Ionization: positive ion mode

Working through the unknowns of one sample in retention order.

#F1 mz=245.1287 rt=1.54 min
60.0813:101 = C3H10N+
70.0655:702 = C4H8N+
72.0812:160 = C4H10N+
84.0812:77 = C5H10N+
86.0966:916 = C5H12N+
87.0999:133
97.0650:79 = C6H9O+
97.0743:69
120.0810:553 = C8H10N+
129.1030:109 = C6H13N2O+
142.0615:999
149.1080:90 = C9H13N2+ loss of C5H4O2
154.0742:104 = C7H10N2O2+•
154.8469:66
159.8460:80
169.0866:82
181.0974:310 = C9H13N2O2+ loss of C5H4
188.0711:265 = C11H10NO2+ loss of C3H7N
200.1287:258
221.9313:134
245.1285:880 = C14H17N2O2+ (precursor)
Interpretation: Ion formula C14H17N2O2+; adduct and structure open. Likely class: Carboxylic acids and derivatives.

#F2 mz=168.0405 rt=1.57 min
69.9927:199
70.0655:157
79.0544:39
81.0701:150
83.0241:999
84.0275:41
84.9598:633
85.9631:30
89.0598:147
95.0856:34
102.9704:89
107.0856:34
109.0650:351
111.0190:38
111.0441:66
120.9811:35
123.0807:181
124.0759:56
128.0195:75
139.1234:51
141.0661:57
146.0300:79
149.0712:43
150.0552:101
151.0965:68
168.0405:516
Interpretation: Best ion formula, uncertain: C6H6N3O3+. May be an in-source fragment. Some main peaks are unassigned, so the spectrum may be mixed.

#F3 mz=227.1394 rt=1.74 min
67.0546:96 = C5H7+
69.0703:142 = C5H9+
70.0655:267 = C4H8N+
71.0494:91 = C4H7O+
72.0811:113 = C4H10N+
84.0446:179 = C4H6NO+
85.0649:103 = C5H9O+
86.0602:241 = C4H8NO+
86.0965:801 = C5H12N+
90.9767:999
95.0858:94 = C7H11+
101.0598:88 = C5H9O2+
109.0653:102 = C7H9O+
109.1013:95 = C8H13+
114.0553:141 = C5H8NO2+
116.0709:90 = C5H10NO2+
123.0804:128 = C8H11O+
128.9511:98
163.9402:190
169.0860:98 = C9H13O3+ loss of C2H6N2
181.0976:176 = C9H13N2O2+ loss of C2H6O
181.1334:89 = C10H17N2O+ loss of CH2O2
182.0822:102 = C9H12NO3+ loss of C2H7N
183.0654:106
183.1132:200 = C9H15N2O2+ loss of C2H4O
210.1127:356 = C11H16NO3+ loss of NH3
211.1075:141 = C10H15N2O3+ loss of CH4
227.1390:679 = C11H19N2O3+ (precursor)
Interpretation: C11H19N2O3+; most likely C11H18N2O3 as [M+H]+. No structure assigned. Likely class: Carboxylic acids and derivatives.
Candidates for C11H18N2O3 [M+H]+, with the chance of each: CC(C)CC1NC(=O)C2C(O)CCN2C1=O: 7%; CCC(C)C1NC(=O)C2C(O)CCN2C1=O: 5%; CC(C)CC1N=C(O)C2CCC(O)N2C1=O: 4%; other: 84%

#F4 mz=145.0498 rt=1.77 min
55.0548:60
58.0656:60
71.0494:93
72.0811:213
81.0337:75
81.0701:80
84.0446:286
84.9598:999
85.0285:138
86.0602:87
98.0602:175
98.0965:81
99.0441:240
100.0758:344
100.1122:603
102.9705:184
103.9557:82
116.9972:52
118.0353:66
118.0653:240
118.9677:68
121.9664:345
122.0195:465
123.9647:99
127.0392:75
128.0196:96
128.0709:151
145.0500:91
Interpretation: Ion formula C6H9O4+; adduct and structure open. Some main peaks are unassigned, so the spectrum may be mixed.

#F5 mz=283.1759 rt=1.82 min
67.0546:51 = C5H7+
70.0654:82
73.0287:87 = C3H5O2+
75.9309:48
84.0808:51
89.0598:999 = C4H9O2+
115.0868:82
133.0863:343 = C6H13O3+
136.0759:62
142.0586:44
155.0390:55
156.1858:49
177.1124:86 = C8H17O4+
179.2066:50
179.7933:46
208.0453:49
225.0605:55
230.2043:53
239.1491:113 = C10H23O6+ loss of C2H4O
Interpretation: [M+H]+ of C12H26O7, probably Hexaethylene glycol, OCCOCCOCCOCCOCCOCCO. Likely class: Organooxygen compounds. A better scan would help confirm this.
Candidates for C12H26O7 [M+H]+, with the chance of each: Hexaethylene glycol, OCCOCCOCCOCCOCCOCCO: 83%; other: 17%

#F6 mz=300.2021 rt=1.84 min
89.0598:999 = C4H9O2+
90.0631:60
133.0863:518 = C6H13O3+
135.0556:115
136.0761:43
137.0837:43
154.0865:86 = C8H12NO2+
168.0480:230
177.1125:124
195.1233:46 = C8H19O5+
269.1160:32
283.1753:364 = C12H27O7+ loss of NH3
284.1785:61
Interpretation: [M+NH4]+ of C12H26O7, probably Hexaethylene glycol, OCCOCCOCCOCCOCCOCCO. Likely class: Organooxygen compounds.
Candidates for C12H26O7 [M+NH4]+, with the chance of each: Hexaethylene glycol, OCCOCCOCCOCCOCCOCCO: 81%; other: 19%

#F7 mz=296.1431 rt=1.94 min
58.0656:999 = C3H8N+
59.0496:31
59.0690:36
85.0285:39
87.0442:106 = C4H7O2+
89.0598:158
101.0599:102 = C5H9O2+
103.0391:191
131.0709:44
133.0863:40
136.0763:39
143.0706:148
157.0888:48
158.0970:38
201.1392:60 = C13H17N2+ loss of CH5NO2S
251.0851:113 = C12H15N2O2S+ loss of C2H7N
296.1427:148 = C14H22N3O2S+ (precursor)
Interpretation: Likely sumatriptan, CNS(=O)(=O)Cc1ccc2[nH]cc(CCN(C)C)c2c1 or a close isomer (C14H21N3O2S, [M+H]+).
Candidates for C14H21N3O2S [M+H]+, with the chance of each: sumatriptan, CNS(=O)(=O)Cc1ccc2[nH]cc(CCN(C)C)c2c1: 24%; other: 76%

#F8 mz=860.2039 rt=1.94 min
67.9939:33
78.0264:34
81.0337:392 = C5H5O+
108.9088:34
117.0982:34
117.9120:34
127.0507:62 = C5H7N2O2+
136.0623:999 = C5H6N5+
137.0653:52
143.0706:82 = C7H11O3+
159.8024:41
161.0598:101
169.8425:35
172.2179:39
218.8449:37
219.0190:39
269.7361:37
272.9744:41
305.0529:76
341.9420:46
473.4140:43
531.1670:42
553.0745:41
572.0946:42
578.1571:50
654.0456:41
656.8693:42
775.4737:45
Interpretation: [M+H]+ of C30H39N9O17P2; a weak lead is Cc1cn(C2CC(O)C(COP(=O)(O)OC3CC(n4cc(C)c(=O)[nH]c4=O)OC3COP(=O)(O)OC3CC(n4cnc5c(N)ncnc54)OC3CO)O2)c(=O)[nH]c1=O or something close to it.
Candidates for C30H39N9O17P2 [M+H]+, with the chance of each: Cc1cn(C2CC(O)C(COP(=O)(O)OC3CC(n4cc(C)c(=O)[nH]c4=O)OC3COP(=O)(O)OC3CC(n4cnc5c(N)ncnc54)OC3CO)O2)c(=O)[nH]c1=O: 22%; Cc1cn(C2CC(OP(=O)(O)OCC3OC(n4cc(C)c(=O)[nH]c4=O)CC3OP(=O)(O)OCC3OC(n4cnc5c(N)ncnc54)CC3O)C(CO)O2)c(=O)[nH]c1=O: 18%; Cc1cn(C2CC(O)C(COP(=O)(O)OC3CC(n4cnc5c(N)ncnc54)OC3COP(=O)(O)OC3CC(n4cc(C)c(=O)[nH]c4=O)OC3CO)O2)c(=O)[nH]c1=O: 16%; other: 44%

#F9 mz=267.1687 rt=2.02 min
70.0656:93 = C4H8N+
72.0811:325 = C4H10N+
73.0287:75 = C3H5O2+
73.0844:80
74.0603:167 = C3H8NO+
81.0338:54 = C5H5O+
84.0809:66 = C5H10N+
86.0964:116 = C5H12N+
89.0597:80
101.0599:62 = C5H9O2+
109.1012:59 = C8H13+
120.0811:225 = C8H10N+
123.0804:57 = C8H11O+
129.1025:62 = C6H13N2O+
133.1018:51 = C10H13+
136.0623:101
154.0841:248 = C6H13NNaO2+
166.0868:96 = C9H12NO2+
167.0898:71
180.1027:52 = C10H14NO2+ loss of C2H10NNaO
205.0969:51
221.1282:72
222.1125:52
224.0496:56
239.0207:76
250.1070:66
251.1391:51
267.1685:999 = C12H24N2NaO3+ (precursor)
Interpretation: C12H24N2NaO3+; most likely C12H24N2O3 as [M+Na]+. No structure assigned. Likely class: Carboxylic acids and derivatives. A better scan would help confirm this.
Candidates for C12H24N2O3 [M+Na]+, with the chance of each: Isoleucylisoleucine, CCC(C)C(N)C(=O)NC(C(=O)O)C(C)CC: 4%; H-Ile-Leu-OH, CCC(C)C(N)C(=O)NC(CC(C)C)C(=O)O: 3%; Leucylleucine, CC(C)CC(N)C(=O)NC(CC(C)C)C(=O)O: 3%; other: 90%

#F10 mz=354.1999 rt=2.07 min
59.0496:69 = C3H7O+
70.0654:106 = C4H8N+
72.0810:64 = C4H10N+
84.0808:145 = C5H10N+
86.0965:153 = C5H12N+
101.0599:44 = C5H9O2+
103.0391:53 = C4H7O3+
110.0713:41 = C5H8N3+
120.0811:68 = C8H10N+
129.1024:137 = C6H13N2O+
136.0760:67 = C8H10NO+
142.0477:83 = C4H9NNaO3+
143.0706:57 = C7H11O3+
143.1183:57 = C7H15N2O+
146.0605:54 = C9H8NO+
154.0844:55 = C6H13NNaO2+
174.0551:42 = C10H8NO2+
195.1115:44 = C8H16N2NaO2+
197.0902:182 = C7H14N2NaO3+
211.1057:101 = C8H16N2NaO3+
236.1474:54
237.1231:41 = C12H17N2O3+
241.1159:279 = C9H18N2NaO4+
242.1190:54
255.1315:111 = C10H20N2NaO4+ loss of C5H9NO
310.1740:302 = C13H25N3NaO4+ loss of C2H4O
311.1771:50
354.2003:999 = C15H29N3NaO5+ (precursor)
Interpretation: C15H29N3NaO5+; most likely C15H29N3O5 as [M+Na]+. No structure assigned.

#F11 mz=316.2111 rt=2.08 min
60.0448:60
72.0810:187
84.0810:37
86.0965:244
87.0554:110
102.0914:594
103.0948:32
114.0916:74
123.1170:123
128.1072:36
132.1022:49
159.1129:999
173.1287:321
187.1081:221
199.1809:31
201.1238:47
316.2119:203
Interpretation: Best ion formula, uncertain: C16H30NO5+. A better scan would help confirm this. Some main peaks are unassigned, so the spectrum may be mixed.

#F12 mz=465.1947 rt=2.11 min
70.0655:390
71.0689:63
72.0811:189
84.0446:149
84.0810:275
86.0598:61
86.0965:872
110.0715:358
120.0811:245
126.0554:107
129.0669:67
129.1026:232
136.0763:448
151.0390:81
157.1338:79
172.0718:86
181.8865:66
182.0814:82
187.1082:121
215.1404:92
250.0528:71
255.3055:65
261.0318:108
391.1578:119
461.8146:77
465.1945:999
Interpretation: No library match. Ranked ion formulas (unconfirmed): C16H29N6O10+ (score 0.13, explains 93%). Fragments with one fitting formula: 172.0718 C6H10N3O3+, 157.1338 C8H17N2O+, 136.0763 C8H10NO+, 129.1026 C6H13N2O+, 126.0554 C6H8NO2+, 120.0811 C8H10N+, 110.0715 C5H8N3+, 86.0965 C5H12N+, 86.0598 C4H8NO+, 84.0810 C5H10N+, 84.0446 C4H6NO+, 72.0811 C4H10N+, 70.0655 C4H8N+. Often a marker: 136.0763 (tyrosine immonium), 120.0811 (phenylalanine immonium), 110.0715 (histidine immonium); isomers are possible.

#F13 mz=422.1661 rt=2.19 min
60.0449:99 = C2H6NO+
70.0655:185 = C4H8N+
72.0811:138 = C4H10N+
83.0605:107
84.0446:188 = C4H6NO+
84.0810:129 = C5H10N+
86.0966:892 = C5H12N+
120.0811:141 = C8H10N+
129.0662:120
129.1025:164
134.0603:135 = C8H8NO+
136.0761:347 = C8H10NO+
150.0552:216 = C8H8NO2+
151.0392:426 = C8H7O3+
165.0548:186 = C9H9O3+
178.0503:257 = C9H8NO3+
179.0343:999 = C9H7O4+
180.0374:107
182.0448:164 = C8H8NO4+
182.0816:328 = C9H12NO3+
196.0612:226 = C9H10NO4+
196.1451:282
197.1290:259
214.1553:120
215.1395:104
224.1396:130
238.0712:180
358.1136:157 = C15H20NO9+ loss of C2H8O2
Interpretation: Best ion formula, uncertain: C17H28NO11+.

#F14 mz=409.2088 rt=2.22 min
56.0500:39
70.0655:244 = C4H8N+
72.0811:114 = C4H10N+
84.0810:68 = C5H10N+
86.0966:999 = C5H12N+
87.0554:38
87.1000:69
88.0394:39
104.0531:64
120.0811:169 = C8H10N+
129.1025:69 = C6H13N2O+
132.1022:56 = C6H14NO2+
136.0762:186 = C8H10NO+
138.0918:63 = C8H12NO+
141.1027:97 = C7H13N2O+
155.1181:183 = C8H15N2O+
165.0554:72 = C9H9O3+
166.0865:43 = C9H12NO2+
182.0818:104 = C9H12NO3+
183.1133:260 = C9H15N2O2+
200.1399:849 = C9H18N3O2+
201.1239:124 = C9H17N2O3+
201.1435:82
228.1343:135 = C10H18N3O3+
229.1189:39
233.1652:78 = C14H21N2O+
279.1343:90 = C14H19N2O4+
316.1757:57 = C15H26NO6+ loss of C4H3N3
Interpretation: [M+H]+ of C19H28N4O6; a weak lead is Asn-Ile-Tyr, CCC(C)C(NC(=O)C(N)CC(N)=O)C(=O)NC(Cc1ccc(O)cc1)C(=O)O or something close to it.
Candidates for C19H28N4O6 [M+H]+, with the chance of each: Asn-Ile-Tyr, CCC(C)C(NC(=O)C(N)CC(N)=O)C(=O)NC(Cc1ccc(O)cc1)C(=O)O: 18%; Asn-Leu-Tyr, CC(C)CC(NC(=O)C(N)CC(N)=O)C(=O)NC(Cc1ccc(O)cc1)C(=O)O: 4%; Ile-Asn-Tyr, CCC(C)C(N)C(=O)NC(CC(N)=O)C(=O)NC(Cc1ccc(O)cc1)C(=O)O: 4%; other: 74%

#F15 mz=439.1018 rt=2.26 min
70.0655:631 = C4H8N+
72.0811:435 = C4H10N+
81.0337:412 = C5H5O+
84.0446:114 = C4H6NO+
84.0809:366 = C5H10N+
85.0284:114 = C4H5O2+
86.0965:999 = C5H12N+
87.0999:108
97.0284:111 = C5H5O2+
99.0441:262 = C5H7O2+
110.0715:304 = C5H8N3+
116.0712:126 = C5H10NO2+
120.0809:383 = C8H10N+
129.1026:250 = C6H13N2O+
136.0760:437 = C8H10NO+
143.0706:172 = C7H11O3+
173.1287:187
182.0815:117 = C9H12NO3+
226.0798:117
229.1548:119
243.0881:415 = C12H11N4O2+
251.1498:127
323.1142:131
341.1253:161 = C17H17N4O4+ loss of H3PO4
359.1353:192 = C17H19N4O5+ loss of HPO3
396.0956:299 = C16H19N3O7P+ loss of HNCO
421.0912:218 = C17H18N4O7P+ loss of H2O
439.1010:743 = C17H20N4O8P+ (precursor)
Interpretation: C17H20N4O8P+; most likely C17H19N4O8P as [M+H]+. No structure assigned. Likely class: Pteridines and derivatives. A better scan would help confirm this.
Candidates for C17H19N4O8P [M+H]+, with the chance of each: Cc1cc2nc3c(O)nc(=O)nc-3n(CC(O)C(O)C3COP(=O)(O)O3)c2cc1C: 11%; other: 89%
